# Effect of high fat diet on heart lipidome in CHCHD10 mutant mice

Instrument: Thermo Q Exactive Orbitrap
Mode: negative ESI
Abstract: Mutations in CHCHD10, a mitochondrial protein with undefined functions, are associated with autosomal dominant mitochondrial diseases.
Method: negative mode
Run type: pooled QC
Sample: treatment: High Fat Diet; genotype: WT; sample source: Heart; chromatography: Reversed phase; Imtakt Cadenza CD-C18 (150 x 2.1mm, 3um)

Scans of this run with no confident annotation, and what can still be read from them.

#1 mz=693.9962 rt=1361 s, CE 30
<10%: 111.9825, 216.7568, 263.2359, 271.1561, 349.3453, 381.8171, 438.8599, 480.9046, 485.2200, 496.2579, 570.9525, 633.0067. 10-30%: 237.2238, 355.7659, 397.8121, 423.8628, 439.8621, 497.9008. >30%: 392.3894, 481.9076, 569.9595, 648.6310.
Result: Likely inorganic or metal-containing ion. Estimated probability 0.80. The spectrum may be mixed.

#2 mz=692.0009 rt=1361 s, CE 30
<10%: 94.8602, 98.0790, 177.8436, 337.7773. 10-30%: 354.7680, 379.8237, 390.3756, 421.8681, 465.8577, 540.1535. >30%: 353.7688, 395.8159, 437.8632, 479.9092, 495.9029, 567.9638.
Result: Likely inorganic or metal-containing ion. Estimated probability 0.80.

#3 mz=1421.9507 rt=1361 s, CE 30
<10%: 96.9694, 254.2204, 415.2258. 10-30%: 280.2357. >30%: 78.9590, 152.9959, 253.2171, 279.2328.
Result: Main product ions: 279.2328 C18H31O2-, 152.9959 C3H6O5P-. Ion formula probably C79H139O17P2-. Class: Glycerophospholipids. Estimated probability 0.80.

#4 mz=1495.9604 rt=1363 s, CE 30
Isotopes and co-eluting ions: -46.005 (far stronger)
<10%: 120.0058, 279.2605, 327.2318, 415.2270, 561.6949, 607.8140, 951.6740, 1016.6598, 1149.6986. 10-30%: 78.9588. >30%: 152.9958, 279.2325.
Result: Ion formula probably C85H141O17P2-. Class: Glycerophospholipids. A better scan would help confirm this. Estimated probability 0.75.

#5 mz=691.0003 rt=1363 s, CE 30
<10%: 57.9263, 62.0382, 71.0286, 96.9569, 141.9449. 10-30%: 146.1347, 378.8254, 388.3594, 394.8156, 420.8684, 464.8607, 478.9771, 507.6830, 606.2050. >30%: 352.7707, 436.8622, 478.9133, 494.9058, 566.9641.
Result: Likely inorganic or metal-containing ion. Estimated probability 0.80.

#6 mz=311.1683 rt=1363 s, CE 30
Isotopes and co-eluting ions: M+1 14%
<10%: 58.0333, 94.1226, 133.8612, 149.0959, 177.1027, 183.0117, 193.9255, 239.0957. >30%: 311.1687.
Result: Likely C11-LAS, CCCCCCC(CCCC)c1ccc(S(=O)(=O)O)cc1 or a close isomer (C17H28O3S, [M-H]-). A better scan would help confirm this. Estimated probability 0.75.
Structure candidates for C17H28O3S [M-H]-, most likely first: C11-LAS, CCCCCCC(CCCC)c1ccc(S(=O)(=O)O)cc1: 0.27; 4-undecan-3-ylbenzenesulfonic acid, CCCCCCCCC(CC)c1ccc(S(=O)(=O)O)cc1: 0.08; 4-undecylbenzenesulfonic acid, CCCCCCCCCCCc1ccc(S(=O)(=O)O)cc1: 0.03; none of these: 0.62

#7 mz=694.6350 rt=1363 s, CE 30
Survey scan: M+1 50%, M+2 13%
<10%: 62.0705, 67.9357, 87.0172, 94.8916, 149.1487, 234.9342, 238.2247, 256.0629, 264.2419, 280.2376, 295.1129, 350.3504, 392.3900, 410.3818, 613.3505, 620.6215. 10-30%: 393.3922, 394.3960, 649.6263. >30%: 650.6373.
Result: Ion formula probably C43H84NO5-.

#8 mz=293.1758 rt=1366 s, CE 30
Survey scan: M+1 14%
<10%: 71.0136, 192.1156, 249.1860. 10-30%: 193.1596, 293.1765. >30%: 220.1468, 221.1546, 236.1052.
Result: Likely CC(C)(C)C1=CC(O)(CCC(=O)O)C=C(C(C)(C)C)C1=O or a close isomer (C17H26O4, [M-H]-). Class: Prenol lipids. Estimated probability 0.82.
Structure candidates for C17H26O4 [M-H]-, most likely first: CC(C)(C)C1=CC(O)(CCC(=O)O)C=C(C(C)(C)C)C1=O: 0.46; none of these: 0.54

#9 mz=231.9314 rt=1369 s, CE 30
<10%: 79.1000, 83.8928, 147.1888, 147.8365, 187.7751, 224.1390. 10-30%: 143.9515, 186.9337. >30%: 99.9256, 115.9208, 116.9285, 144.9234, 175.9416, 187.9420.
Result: Likely inorganic or metal-containing ion. Estimated probability 0.80.

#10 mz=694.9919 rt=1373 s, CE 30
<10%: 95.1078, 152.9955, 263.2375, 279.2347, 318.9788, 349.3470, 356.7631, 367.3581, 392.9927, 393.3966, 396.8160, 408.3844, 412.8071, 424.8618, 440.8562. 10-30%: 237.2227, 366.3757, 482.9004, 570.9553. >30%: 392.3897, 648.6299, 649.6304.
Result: Likely inorganic or metal-containing ion. A better scan would help confirm this. Estimated probability 0.78. The spectrum may be mixed.

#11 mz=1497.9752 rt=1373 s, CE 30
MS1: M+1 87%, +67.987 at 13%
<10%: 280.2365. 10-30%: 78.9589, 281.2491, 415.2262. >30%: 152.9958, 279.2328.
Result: A weak lead: CL 76:12, C85H142O17P2, [M-H]-. The selected precursor is its M+2 isotope peak. Estimated probability 0.57.

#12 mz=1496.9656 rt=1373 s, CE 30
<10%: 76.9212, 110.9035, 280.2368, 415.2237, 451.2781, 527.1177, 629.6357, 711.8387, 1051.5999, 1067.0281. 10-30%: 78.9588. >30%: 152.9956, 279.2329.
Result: Probably CL 76:12, C85H142O17P2, as [M-H]-. The selected precursor is its M+1 isotope peak. Estimated probability 0.71.

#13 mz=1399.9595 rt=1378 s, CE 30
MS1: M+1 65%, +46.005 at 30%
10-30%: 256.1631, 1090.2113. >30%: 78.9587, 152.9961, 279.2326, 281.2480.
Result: Fragment formulas: 152.9961 C3H6O5P-, 78.9587 O3P-. Ion formula probably C77H141O17P2-. Estimated probability 0.71.

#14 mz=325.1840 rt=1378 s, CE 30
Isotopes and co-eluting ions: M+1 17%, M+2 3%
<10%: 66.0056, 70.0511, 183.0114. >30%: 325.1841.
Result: Ion formula probably C18H29O3S-. Estimated probability 0.51.
Structure candidates for C18H30O3S [M-H]-, most likely first: Dodecylbenzenesulfonic acid, CCCCCCCCCCCCc1ccc(S(=O)(=O)O)cc1: 0.30; 4-dodecan-3-ylbenzenesulfonic acid, CCCCCCCCCC(CC)c1ccc(S(=O)(=O)O)cc1: 0.03; none of these: 0.67

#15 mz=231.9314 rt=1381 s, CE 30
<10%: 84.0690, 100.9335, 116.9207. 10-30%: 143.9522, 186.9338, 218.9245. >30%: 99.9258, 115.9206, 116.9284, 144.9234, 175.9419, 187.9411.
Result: Likely inorganic or metal-containing ion. Estimated probability 0.80.

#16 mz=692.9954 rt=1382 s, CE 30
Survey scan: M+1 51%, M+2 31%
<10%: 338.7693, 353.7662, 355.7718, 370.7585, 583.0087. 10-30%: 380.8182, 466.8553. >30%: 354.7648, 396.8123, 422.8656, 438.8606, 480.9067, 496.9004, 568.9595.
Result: Likely inorganic or metal-containing ion. Estimated probability 0.80.

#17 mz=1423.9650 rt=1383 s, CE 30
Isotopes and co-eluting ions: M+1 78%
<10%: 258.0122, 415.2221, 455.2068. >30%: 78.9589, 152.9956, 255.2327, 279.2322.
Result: Likely formula C79H142O17P2 ([M-H]-, ion C79H141O17P2-). Class: Glycerophospholipids. A better scan would help confirm this. Estimated probability 0.77.

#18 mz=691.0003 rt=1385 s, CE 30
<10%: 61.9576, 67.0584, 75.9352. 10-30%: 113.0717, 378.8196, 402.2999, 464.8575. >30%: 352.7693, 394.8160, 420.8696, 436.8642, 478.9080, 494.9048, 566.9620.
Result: Likely inorganic or metal-containing ion. Estimated probability 0.80.

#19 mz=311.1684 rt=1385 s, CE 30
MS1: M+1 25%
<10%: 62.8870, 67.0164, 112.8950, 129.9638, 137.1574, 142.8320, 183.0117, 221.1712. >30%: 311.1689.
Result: [M-H]- of C17H28O3S; a weak lead is C11-LAS, CCCCCCC(CCCC)c1ccc(S(=O)(=O)O)cc1 or something close to it. A better scan would help confirm this. Estimated probability 0.67.
Structure candidates for C17H28O3S [M-H]-, most likely first: C11-LAS, CCCCCCC(CCCC)c1ccc(S(=O)(=O)O)cc1: 0.15; 4-undecan-3-ylbenzenesulfonic acid, CCCCCCCCC(CC)c1ccc(S(=O)(=O)O)cc1: 0.08; 4-undecylbenzenesulfonic acid, CCCCCCCCCCCc1ccc(S(=O)(=O)O)cc1: 0.03; none of these: 0.74

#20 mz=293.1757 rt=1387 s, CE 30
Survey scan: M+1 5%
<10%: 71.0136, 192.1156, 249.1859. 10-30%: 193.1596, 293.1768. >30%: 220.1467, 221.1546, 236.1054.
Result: Fragments: 249.1859 C16H25O2-, 221.1546 C14H21O2-, 193.1596 C13H21O-. Likely CC(C)(C)C1=CC(O)(CCC(=O)O)C=C(C(C)(C)C)C1=O or a close isomer (C17H26O4, [M-H]-). Class: Prenol lipids. Estimated probability 0.82.
Structure candidates for C17H26O4 [M-H]-, most likely first: CC(C)(C)C1=CC(O)(CCC(=O)O)C=C(C(C)(C)C)C1=O: 0.46; none of these: 0.54

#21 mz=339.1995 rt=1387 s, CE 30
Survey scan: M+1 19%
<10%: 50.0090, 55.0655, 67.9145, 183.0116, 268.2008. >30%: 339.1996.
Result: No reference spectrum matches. Tentative formulas, best first: C19H31O3S- (42% of fragment height).

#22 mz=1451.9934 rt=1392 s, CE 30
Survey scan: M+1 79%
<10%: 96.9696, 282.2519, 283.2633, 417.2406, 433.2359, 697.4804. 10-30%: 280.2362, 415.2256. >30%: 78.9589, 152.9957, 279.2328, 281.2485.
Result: Main product ions: 279.2328 C18H31O2-, 152.9957 C3H6O5P-. Ion formula probably C81H145O17P2-. Estimated probability 0.66.
